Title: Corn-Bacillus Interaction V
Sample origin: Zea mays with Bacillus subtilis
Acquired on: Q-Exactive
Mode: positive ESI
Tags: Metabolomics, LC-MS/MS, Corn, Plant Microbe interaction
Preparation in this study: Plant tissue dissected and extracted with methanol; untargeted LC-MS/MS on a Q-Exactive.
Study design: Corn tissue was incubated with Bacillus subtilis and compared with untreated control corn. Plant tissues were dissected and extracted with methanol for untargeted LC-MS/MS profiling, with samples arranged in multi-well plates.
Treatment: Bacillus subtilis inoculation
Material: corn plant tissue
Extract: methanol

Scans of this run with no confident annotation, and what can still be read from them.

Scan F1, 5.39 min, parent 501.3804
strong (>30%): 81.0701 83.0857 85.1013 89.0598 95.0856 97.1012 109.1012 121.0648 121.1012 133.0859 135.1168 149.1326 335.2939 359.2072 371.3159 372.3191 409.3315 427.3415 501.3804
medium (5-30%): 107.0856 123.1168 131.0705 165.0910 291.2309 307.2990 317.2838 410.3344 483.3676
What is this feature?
Tentative formulas, best first: C28H53O7+, score 0.75. If right, neutral C28H52O7, [M+H]+. If C28H53O7+: assigned ions: 483.3676 C28H51O6+, 427.3415 C25H47O5+, 409.3315 C25H45O4+, 371.3159 C22H43O4+, 359.2072 C18H31O7+, 335.2939 C22H39O2+, 307.2990 C21H39O+, 165.0910 C10H13O2+, 149.1326 C11H17+, 135.1168 C10H15+, 131.0705 C6H11O3+, 123.1168 C9H15+, 121.1012 C9H13+, 121.0648 C8H9O+, 109.1012 C8H13+, 107.0856 C8H11+, 97.1012 C7H13+, 95.0856 C7H11+, 85.1013 C6H13+, 83.0857 C6H11+, 81.0701 C6H9+. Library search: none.

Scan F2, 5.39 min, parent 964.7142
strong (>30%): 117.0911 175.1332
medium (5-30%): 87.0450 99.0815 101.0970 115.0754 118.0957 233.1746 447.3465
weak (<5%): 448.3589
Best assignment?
Likely CC(O)COC(C)COC(C)COC(C)COC(C)COC(C)COC(C)COC(C)COC(C)COC(C)COC(C)COC(C)COC(C)COC(C)COC(C)COC(C)CO (C48H98O17, [M+NH4]+). Likely class: Organooxygen compounds.
Annotated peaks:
- 87.0450: C4H7O2+
- 101.0970: C6H13O+
- 115.0754: C6H11O2+
- 117.0911: C6H13O2+
- 175.1332: C9H19O3+
- 233.1746: C12H25O4+
- 447.3465: C28H47O4+
- 448.3589: C31H46NO+
Chance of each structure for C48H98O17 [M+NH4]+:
- CC(O)COC(C)COC(C)COC(C)COC(C)COC(C)COC(C)COC(C)COC(C)COC(C)COC(C)COC(C)COC(C)COC(C)COC(C)COC(C)CO (0.74)
- none of these (0.26)

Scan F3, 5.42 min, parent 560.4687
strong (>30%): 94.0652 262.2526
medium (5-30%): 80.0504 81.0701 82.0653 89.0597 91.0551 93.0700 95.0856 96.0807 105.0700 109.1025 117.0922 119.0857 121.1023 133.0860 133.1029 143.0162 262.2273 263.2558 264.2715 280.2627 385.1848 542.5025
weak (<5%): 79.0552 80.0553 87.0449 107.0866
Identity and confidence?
Ion formula probably C32H66NO4S+. This scan alone may not settle the call.
Annotated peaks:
- 79.0552: C6H7+
- 81.0701: C6H9+
- 87.0449: C4H7O2+
- 91.0551: C7H7+
- 93.0700: C7H9+
- 95.0856: C7H11+
- 105.0700: C8H9+
- 119.0857: C9H11+
- 143.0162: C6H7O2S+
- 262.2526: C18H32N+
- 280.2627: C18H34NO+
